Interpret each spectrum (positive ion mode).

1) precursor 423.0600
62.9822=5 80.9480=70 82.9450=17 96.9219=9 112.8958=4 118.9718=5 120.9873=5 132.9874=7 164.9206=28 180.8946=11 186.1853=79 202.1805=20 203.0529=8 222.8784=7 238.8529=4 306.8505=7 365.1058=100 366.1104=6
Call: Likely inorganic or metal-containing ion. (p = 0.65). Observed at 0.3 min.

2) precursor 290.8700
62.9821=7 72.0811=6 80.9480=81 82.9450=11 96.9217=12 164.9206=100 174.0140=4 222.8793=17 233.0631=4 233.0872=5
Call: Likely inorganic or metal-containing ion. (p = 0.80). Observed at 0.3 min.

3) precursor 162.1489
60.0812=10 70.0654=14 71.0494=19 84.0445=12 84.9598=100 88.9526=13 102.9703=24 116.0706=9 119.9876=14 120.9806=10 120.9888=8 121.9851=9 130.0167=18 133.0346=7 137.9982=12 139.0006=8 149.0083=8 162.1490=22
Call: Likely formula C8H19NO2 ([M+H]+, ion C8H20NO2+). Some main peaks are unassigned, so the spectrum may be mixed. Observed at 0.3 min.

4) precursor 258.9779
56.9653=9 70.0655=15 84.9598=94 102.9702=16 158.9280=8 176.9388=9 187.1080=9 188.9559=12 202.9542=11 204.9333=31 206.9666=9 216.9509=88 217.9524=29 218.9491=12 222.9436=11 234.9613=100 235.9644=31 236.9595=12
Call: Likely inorganic or metal-containing ion. (p = 0.80). Observed at 0.3 min.

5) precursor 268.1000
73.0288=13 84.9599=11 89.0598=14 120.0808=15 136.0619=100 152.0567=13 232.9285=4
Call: Low-mass fragments fit 120.0808 C8H10N+, 89.0598 C4H9O2+, 73.0288 C3H5O2+. Often a marker: 120.0808 (phenylalanine immonium); isomers are possible. No confident formula. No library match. Observed at 0.4 min.

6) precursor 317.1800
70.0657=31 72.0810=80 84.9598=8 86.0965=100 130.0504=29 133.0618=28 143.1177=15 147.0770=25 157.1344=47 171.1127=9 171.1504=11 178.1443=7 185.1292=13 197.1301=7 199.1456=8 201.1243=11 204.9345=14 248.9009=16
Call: Low-mass fragments fit 171.1127 C8H15N2O2+, 147.0770 C5H11N2O3+, 143.1177 C7H15N2O+, 86.0965 C5H12N+, 72.0810 C4H10N+, 70.0657 C4H8N+. Often a marker: 86.0965 (leucine or isoleucine immonium), 70.0657 (proline immonium); isomers are possible. No confident formula. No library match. Observed at 0.4 min.

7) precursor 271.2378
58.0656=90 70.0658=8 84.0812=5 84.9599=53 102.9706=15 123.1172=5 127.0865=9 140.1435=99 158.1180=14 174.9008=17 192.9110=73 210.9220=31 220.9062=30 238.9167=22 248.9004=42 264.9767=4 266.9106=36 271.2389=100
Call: Likely formula C15H30N2O2 ([M+H]+, ion C15H31N2O2+). Observed at 0.5 min.

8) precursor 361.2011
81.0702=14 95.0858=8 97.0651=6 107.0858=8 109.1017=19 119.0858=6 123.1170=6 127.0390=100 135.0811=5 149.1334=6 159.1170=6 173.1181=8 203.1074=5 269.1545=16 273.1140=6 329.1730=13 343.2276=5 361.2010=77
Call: Likely formula C21H28O5 ([M+H]+, ion C21H29O5+). (p = 0.71). Observed at 3.6 min.
Peak formulas, by exact mass: m/z 361.2010 C21H29O5+ (precursor); m/z 269.1545 C18H21O2+ loss of C3H8O3; m/z 203.1074 C13H15O2+ loss of C8H14O3; m/z 173.1181 C9H17O3+ loss of C12H12O2; m/z 159.1170 C12H15+; m/z 149.1334 C11H17+; m/z 135.0811 C9H11O+; m/z 127.0390 C6H7O3+; m/z 123.1170 C9H15+; m/z 119.0858 C9H11+; m/z 109.1017 C8H13+; m/z 107.0858 C8H11+; m/z 97.0651 C6H9O+; m/z 95.0858 C7H11+; m/z 81.0702 C6H9+

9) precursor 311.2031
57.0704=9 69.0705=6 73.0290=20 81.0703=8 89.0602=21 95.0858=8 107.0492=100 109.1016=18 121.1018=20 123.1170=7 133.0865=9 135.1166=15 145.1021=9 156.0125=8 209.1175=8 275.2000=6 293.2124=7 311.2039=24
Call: Low-mass fragments fit 135.1166 C10H15+, 123.1170 C9H15+, 121.1018 C9H13+, 109.1016 C8H13+, 107.0492 C7H7O+, 95.0858 C7H11+, 89.0602 C4H9O2+, 81.0703 C6H9+, 73.0290 C3H5O2+, 69.0705 C5H9+, 57.0704 C4H9+. Often a marker: 89.0602 (polyethylene glycol unit); isomers are possible. No confident formula. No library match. Observed at 3.7 min.

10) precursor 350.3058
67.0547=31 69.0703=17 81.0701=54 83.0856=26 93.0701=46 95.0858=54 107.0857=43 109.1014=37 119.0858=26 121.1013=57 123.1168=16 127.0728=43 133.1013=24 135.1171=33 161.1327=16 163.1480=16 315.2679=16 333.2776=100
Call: Composition C22H40NO2+; not identified further. (p = 1.00). Observed at 4.2 min.
Peak formulas, by exact mass: m/z 315.2679 C22H35O+ loss of H2O + NH3; m/z 163.1480 C12H19+ loss of C10H21NO2; m/z 161.1327 C12H17+ loss of C10H23NO2; m/z 135.1171 C10H15+; m/z 133.1013 C10H13+; m/z 123.1168 C9H15+; m/z 121.1013 C9H13+; m/z 119.0858 C9H11+; m/z 109.1014 C8H13+; m/z 107.0857 C8H11+; m/z 95.0858 C7H11+; m/z 93.0701 C7H9+; m/z 83.0856 C6H11+; m/z 81.0701 C6H9+; m/z 69.0703 C5H9+; m/z 67.0547 C5H7+

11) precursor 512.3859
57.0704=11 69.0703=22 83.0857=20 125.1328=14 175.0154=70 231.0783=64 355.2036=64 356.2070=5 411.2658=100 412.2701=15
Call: Low-mass fragments fit 125.1328 C9H17+, 83.0857 C6H11+, 69.0703 C5H9+, 57.0704 C4H9+. Candidate ion formulas, none certain: C29H55NO4P+ 0.36. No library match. Observed at 5.9 min.

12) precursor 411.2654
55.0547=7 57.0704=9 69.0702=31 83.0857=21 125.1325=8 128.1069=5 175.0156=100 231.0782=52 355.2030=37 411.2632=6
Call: Ion formula probably C23H40O4P+. (p = 0.57). Observed at 5.9 min.
Peak formulas, by exact mass: m/z 411.2632 C23H40O4P+ (precursor); m/z 355.2030 C19H32O4P+ loss of C4H8; m/z 231.0782 C10H16O4P+ loss of C13H24; m/z 175.0156 C6H8O4P+; m/z 125.1325 C9H17+; m/z 83.0857 C6H11+; m/z 69.0702 C5H9+; m/z 57.0704 C4H9+; m/z 55.0547 C4H7+
Chance of each structure for C23H39O4P [M+H]+: CCCCOP(=O)(OCCCC)Oc1ccc(C2CCC(CCC)CC2)cc1 (in silico), p=15%; something else, p=85%

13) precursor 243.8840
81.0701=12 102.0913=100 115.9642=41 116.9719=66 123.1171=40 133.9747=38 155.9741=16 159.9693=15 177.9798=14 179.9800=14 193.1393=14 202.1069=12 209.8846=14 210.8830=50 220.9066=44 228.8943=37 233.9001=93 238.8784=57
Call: Likely inorganic or metal-containing ion. (p = 0.65). Observed at 8.3 min.

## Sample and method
Source given for the study: environmental samples
Mass spectrometer: Q Exactive
Preparation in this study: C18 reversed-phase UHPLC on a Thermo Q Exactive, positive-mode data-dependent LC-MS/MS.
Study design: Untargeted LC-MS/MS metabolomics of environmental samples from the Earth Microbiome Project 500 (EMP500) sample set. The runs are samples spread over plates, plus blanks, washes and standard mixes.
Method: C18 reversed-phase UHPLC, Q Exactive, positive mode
Dataset: EMP 500 Metabolomics
